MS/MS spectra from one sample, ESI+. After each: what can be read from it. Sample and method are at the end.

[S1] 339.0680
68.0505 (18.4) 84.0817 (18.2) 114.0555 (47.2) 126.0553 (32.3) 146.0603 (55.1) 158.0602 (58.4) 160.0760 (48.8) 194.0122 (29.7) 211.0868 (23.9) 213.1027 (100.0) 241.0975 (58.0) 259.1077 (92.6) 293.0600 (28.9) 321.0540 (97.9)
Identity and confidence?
Low-mass fragments fit 84.0817 C5H10N+, 68.0505 C4H6N+. Possible markers: 84.0817 (lysine or pipecolate immonium). Elutes at 361 s.

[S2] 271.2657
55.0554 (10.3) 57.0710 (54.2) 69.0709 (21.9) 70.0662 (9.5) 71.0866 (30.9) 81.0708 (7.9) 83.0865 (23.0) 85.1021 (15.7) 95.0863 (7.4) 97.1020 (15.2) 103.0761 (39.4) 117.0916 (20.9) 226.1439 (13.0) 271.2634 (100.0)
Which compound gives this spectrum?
Low-mass fragments fit 97.1020 C7H13+, 85.1021 C6H13+, 83.0865 C6H11+, 71.0866 C5H11+, 70.0662 C4H8N+, 69.0709 C5H9+, 57.0710 C4H9+, 55.0554 C4H7+. Possible markers: 70.0662 (proline immonium). Elutes at 370 s.

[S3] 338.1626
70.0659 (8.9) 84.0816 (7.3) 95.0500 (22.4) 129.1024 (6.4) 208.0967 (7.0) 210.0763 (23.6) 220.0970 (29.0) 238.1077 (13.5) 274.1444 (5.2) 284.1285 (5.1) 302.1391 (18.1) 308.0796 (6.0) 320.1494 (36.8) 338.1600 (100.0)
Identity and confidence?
Low-mass fragments fit 84.0816 C5H10N+, 70.0659 C4H8N+. Possible markers: 84.0816 (lysine or pipecolate immonium), 70.0659 (proline immonium). Elutes at 368 s.

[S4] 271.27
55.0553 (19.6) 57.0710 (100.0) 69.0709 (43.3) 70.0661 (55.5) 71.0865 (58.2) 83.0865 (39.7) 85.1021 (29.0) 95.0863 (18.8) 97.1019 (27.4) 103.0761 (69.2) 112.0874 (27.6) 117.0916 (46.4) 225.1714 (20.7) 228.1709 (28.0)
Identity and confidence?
Low-mass fragments fit 71.0865 C5H11+, 70.0661 C4H8N+, 69.0709 C5H9+, 57.0710 C4H9+, 55.0553 C4H7+. Possible markers: 70.0661 (proline immonium). Elutes at 366 s.

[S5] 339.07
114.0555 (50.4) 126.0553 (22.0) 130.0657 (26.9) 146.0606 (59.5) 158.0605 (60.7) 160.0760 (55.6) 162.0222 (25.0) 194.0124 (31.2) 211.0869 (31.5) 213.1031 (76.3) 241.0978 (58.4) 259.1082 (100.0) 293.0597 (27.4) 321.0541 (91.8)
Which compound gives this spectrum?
Unknown. Elutes at 362 s.

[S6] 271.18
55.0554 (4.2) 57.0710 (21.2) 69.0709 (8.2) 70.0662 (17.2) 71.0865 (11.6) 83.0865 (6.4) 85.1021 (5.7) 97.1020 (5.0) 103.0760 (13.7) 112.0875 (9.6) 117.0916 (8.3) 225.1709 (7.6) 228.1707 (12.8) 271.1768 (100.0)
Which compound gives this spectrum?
Low-mass fragments fit 97.1020 C7H13+, 85.1021 C6H13+, 83.0865 C6H11+, 71.0865 C5H11+, 70.0662 C4H8N+, 69.0709 C5H9+, 57.0710 C4H9+, 55.0554 C4H7+. Possible markers: 70.0662 (proline immonium). Elutes at 364 s.

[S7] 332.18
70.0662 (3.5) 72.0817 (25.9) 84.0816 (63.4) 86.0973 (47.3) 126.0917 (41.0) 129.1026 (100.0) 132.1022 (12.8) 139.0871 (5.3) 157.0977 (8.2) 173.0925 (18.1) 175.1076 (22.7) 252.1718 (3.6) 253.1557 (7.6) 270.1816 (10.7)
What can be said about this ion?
Low-mass fragments fit 86.0973 C5H12N+, 84.0816 C5H10N+, 72.0817 C4H10N+. Possible markers: 86.0973 (leucine or isoleucine immonium), 84.0816 (lysine or pipecolate immonium). Elutes at 365 s.

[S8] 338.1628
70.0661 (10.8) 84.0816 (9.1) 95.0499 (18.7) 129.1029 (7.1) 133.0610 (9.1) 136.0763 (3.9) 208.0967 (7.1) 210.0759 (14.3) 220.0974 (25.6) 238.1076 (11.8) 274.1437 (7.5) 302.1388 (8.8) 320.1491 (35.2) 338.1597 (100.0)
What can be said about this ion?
Low-mass fragments fit 84.0816 C5H10N+, 70.0661 C4H8N+. Possible markers: 84.0816 (lysine or pipecolate immonium), 70.0661 (proline immonium). Elutes at 365 s.

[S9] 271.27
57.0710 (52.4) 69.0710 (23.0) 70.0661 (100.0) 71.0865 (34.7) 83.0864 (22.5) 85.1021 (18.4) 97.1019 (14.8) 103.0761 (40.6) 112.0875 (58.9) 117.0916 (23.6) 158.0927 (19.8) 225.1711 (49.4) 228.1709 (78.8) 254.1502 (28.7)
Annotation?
Low-mass fragments fit 71.0865 C5H11+, 70.0661 C4H8N+, 69.0710 C5H9+, 57.0710 C4H9+. Possible markers: 70.0661 (proline immonium). Elutes at 363 s.

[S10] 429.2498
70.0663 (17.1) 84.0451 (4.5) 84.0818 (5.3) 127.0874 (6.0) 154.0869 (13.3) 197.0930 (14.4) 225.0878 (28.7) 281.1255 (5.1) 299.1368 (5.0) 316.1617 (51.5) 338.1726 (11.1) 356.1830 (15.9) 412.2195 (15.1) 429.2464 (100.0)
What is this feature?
Low-mass fragments fit 84.0818 C5H10N+, 84.0451 C4H6NO+, 70.0663 C4H8N+. Possible markers: 70.0663 (proline immonium). Elutes at 368 s.

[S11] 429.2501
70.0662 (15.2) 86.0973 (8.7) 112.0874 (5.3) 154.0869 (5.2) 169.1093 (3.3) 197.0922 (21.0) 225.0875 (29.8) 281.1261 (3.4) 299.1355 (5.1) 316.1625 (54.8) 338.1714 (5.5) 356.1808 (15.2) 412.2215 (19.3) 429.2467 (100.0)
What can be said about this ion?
Low-mass fragments fit 86.0973 C5H12N+, 70.0662 C4H8N+. Possible markers: 86.0973 (leucine or isoleucine immonium), 70.0662 (proline immonium). Elutes at 369 s.

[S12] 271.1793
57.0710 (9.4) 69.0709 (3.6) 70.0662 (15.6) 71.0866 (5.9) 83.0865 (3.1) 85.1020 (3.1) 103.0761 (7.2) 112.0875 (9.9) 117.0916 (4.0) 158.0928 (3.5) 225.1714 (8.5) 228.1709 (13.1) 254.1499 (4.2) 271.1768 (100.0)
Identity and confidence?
Low-mass fragments fit 85.1020 C6H13+, 83.0865 C6H11+, 71.0866 C5H11+, 70.0662 C4H8N+, 69.0709 C5H9+, 57.0710 C4H9+. Possible markers: 70.0662 (proline immonium). Elutes at 363 s.

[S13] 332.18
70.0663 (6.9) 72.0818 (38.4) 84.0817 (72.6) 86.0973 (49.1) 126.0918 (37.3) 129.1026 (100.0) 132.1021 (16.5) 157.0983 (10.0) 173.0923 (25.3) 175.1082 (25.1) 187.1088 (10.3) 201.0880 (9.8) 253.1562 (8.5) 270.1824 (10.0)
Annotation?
Low-mass fragments fit 86.0973 C5H12N+, 84.0817 C5H10N+, 72.0818 C4H10N+, 70.0663 C4H8N+. Possible markers: 86.0973 (leucine or isoleucine immonium), 84.0817 (lysine or pipecolate immonium). Elutes at 363 s.

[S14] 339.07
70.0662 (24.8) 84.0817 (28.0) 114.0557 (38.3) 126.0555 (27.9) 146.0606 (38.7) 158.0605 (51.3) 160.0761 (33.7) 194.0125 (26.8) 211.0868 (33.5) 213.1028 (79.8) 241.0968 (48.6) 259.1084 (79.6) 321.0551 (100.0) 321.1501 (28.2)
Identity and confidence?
Low-mass fragments fit 84.0817 C5H10N+, 70.0662 C4H8N+. Possible markers: 84.0817 (lysine or pipecolate immonium), 70.0662 (proline immonium). Elutes at 365 s.

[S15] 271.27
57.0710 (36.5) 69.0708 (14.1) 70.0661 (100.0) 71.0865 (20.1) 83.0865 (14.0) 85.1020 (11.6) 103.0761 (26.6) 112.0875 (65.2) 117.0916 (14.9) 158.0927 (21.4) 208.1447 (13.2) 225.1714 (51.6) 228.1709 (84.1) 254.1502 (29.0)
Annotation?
Low-mass fragments fit 71.0865 C5H11+, 70.0661 C4H8N+, 69.0708 C5H9+, 57.0710 C4H9+. Possible markers: 70.0661 (proline immonium). Elutes at 362 s.

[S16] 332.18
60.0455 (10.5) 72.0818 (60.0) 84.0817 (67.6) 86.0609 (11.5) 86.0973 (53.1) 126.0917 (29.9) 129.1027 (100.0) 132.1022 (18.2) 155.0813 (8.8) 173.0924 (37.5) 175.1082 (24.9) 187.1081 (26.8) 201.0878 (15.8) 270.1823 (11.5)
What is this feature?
Low-mass fragments fit 86.0973 C5H12N+, 86.0609 C4H8NO+, 84.0817 C5H10N+, 72.0818 C4H10N+, 60.0455 C2H6NO+. Possible markers: 86.0973 (leucine or isoleucine immonium), 84.0817 (lysine or pipecolate immonium). Elutes at 362 s.

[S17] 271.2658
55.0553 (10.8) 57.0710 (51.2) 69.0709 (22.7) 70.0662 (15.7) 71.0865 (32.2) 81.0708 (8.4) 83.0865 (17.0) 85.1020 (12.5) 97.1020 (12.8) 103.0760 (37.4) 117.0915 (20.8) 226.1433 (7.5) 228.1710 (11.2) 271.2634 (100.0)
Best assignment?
Low-mass fragments fit 97.1020 C7H13+, 85.1020 C6H13+, 83.0865 C6H11+, 71.0865 C5H11+, 70.0662 C4H8N+, 69.0709 C5H9+, 57.0710 C4H9+, 55.0553 C4H7+. Possible markers: 70.0662 (proline immonium). Elutes at 367 s.

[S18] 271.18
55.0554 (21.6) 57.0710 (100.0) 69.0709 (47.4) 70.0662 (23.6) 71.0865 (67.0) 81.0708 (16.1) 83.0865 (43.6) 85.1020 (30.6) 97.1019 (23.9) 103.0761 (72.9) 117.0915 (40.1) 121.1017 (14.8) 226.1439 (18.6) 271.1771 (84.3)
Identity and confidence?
Low-mass fragments fit 97.1019 C7H13+, 85.1020 C6H13+, 83.0865 C6H11+, 81.0708 C6H9+, 71.0865 C5H11+, 70.0662 C4H8N+, 69.0709 C5H9+, 57.0710 C4H9+, 55.0554 C4H7+. Possible markers: 70.0662 (proline immonium). Elutes at 368 s.

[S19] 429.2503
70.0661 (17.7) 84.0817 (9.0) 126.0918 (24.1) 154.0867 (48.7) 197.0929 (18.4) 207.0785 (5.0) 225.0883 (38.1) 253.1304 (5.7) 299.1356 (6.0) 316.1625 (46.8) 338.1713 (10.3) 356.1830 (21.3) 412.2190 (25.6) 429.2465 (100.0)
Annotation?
Low-mass fragments fit 84.0817 C5H10N+, 70.0661 C4H8N+. Possible markers: 84.0817 (lysine or pipecolate immonium), 70.0661 (proline immonium). Elutes at 366 s.

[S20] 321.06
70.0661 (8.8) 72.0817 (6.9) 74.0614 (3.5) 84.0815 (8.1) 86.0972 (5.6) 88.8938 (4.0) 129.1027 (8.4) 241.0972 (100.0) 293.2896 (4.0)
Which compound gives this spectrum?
Low-mass fragments fit 86.0972 C5H12N+, 84.0815 C5H10N+, 72.0817 C4H10N+, 70.0661 C4H8N+. Elutes at 361 s.

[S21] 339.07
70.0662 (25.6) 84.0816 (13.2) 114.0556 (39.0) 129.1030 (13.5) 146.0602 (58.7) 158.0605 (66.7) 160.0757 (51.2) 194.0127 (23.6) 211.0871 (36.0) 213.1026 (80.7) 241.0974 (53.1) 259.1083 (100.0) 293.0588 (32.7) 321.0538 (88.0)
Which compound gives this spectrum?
Low-mass fragments fit 84.0816 C5H10N+, 70.0662 C4H8N+. Possible markers: 70.0662 (proline immonium). Elutes at 364 s.

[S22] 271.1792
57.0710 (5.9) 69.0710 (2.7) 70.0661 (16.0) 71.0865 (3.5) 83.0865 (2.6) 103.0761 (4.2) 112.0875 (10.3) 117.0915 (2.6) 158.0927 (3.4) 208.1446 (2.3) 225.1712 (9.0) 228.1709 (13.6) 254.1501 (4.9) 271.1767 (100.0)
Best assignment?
Low-mass fragments fit 83.0865 C6H11+, 71.0865 C5H11+, 70.0661 C4H8N+, 69.0710 C5H9+, 57.0710 C4H9+. Possible markers: 70.0661 (proline immonium). Elutes at 361 s.

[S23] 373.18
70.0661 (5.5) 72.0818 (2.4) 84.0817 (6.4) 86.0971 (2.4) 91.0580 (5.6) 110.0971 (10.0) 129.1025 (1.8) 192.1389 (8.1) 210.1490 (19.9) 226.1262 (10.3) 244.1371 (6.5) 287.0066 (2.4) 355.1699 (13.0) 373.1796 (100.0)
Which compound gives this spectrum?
Low-mass fragments fit 86.0971 C5H12N+, 84.0817 C5H10N+, 72.0818 C4H10N+, 70.0661 C4H8N+. Possible markers: 84.0817 (lysine or pipecolate immonium), 70.0661 (proline immonium). Elutes at 370 s.

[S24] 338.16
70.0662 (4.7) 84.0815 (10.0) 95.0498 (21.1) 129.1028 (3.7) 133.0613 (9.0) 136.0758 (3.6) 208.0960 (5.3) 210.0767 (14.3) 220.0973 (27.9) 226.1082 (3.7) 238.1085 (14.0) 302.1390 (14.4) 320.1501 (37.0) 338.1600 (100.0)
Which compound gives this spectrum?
Low-mass fragments fit 84.0815 C5H10N+, 70.0662 C4H8N+. Possible markers: 84.0815 (lysine or pipecolate immonium). Elutes at 364 s.

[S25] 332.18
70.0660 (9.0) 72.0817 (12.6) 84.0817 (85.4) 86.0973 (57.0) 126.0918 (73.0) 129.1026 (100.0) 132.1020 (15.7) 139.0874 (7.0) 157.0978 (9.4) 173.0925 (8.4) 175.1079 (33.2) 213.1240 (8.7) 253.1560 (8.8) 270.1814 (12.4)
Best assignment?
Low-mass fragments fit 86.0973 C5H12N+, 84.0817 C5H10N+, 72.0817 C4H10N+, 70.0660 C4H8N+. Possible markers: 86.0973 (leucine or isoleucine immonium), 84.0817 (lysine or pipecolate immonium). Elutes at 367 s.

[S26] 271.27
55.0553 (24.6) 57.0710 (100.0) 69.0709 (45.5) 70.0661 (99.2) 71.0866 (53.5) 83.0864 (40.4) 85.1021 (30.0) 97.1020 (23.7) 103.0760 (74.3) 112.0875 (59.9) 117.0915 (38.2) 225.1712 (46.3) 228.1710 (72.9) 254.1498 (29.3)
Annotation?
Low-mass fragments fit 71.0866 C5H11+, 70.0661 C4H8N+, 69.0709 C5H9+, 57.0710 C4H9+, 55.0553 C4H7+. Possible markers: 70.0661 (proline immonium). Elutes at 364 s.

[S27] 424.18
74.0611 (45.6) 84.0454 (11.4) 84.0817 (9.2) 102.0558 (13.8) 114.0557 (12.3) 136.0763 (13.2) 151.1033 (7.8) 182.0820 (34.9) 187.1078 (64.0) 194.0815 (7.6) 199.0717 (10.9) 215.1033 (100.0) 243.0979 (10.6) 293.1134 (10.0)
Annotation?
Low-mass fragments fit 102.0558 C4H8NO2+, 84.0817 C5H10N+, 84.0454 C4H6NO+, 74.0611 C3H8NO+. Elutes at 362 s.

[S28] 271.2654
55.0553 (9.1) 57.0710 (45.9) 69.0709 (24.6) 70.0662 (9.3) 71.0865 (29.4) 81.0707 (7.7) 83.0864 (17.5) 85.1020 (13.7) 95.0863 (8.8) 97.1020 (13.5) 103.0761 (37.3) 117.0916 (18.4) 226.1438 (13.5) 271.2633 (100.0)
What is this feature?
Low-mass fragments fit 97.1020 C7H13+, 85.1020 C6H13+, 83.0864 C6H11+, 71.0865 C5H11+, 70.0662 C4H8N+, 69.0709 C5H9+, 57.0710 C4H9+, 55.0553 C4H7+. Possible markers: 70.0662 (proline immonium). Elutes at 369 s.

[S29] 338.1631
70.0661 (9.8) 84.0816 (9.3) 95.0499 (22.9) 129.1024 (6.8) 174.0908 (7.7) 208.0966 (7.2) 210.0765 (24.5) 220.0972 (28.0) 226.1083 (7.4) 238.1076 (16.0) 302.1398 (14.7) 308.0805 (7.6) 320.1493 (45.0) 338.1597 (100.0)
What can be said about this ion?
Low-mass fragments fit 84.0816 C5H10N+, 70.0661 C4H8N+. Possible markers: 84.0816 (lysine or pipecolate immonium), 70.0661 (proline immonium). Elutes at 366 s.

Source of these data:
Source: Streptomyces coelicolor
Mass spectrometer: Diones UltiMate 3000
Preparation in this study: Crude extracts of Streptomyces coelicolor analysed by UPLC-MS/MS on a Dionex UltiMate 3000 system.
Data set: Streptomyces data August 2019
Accession: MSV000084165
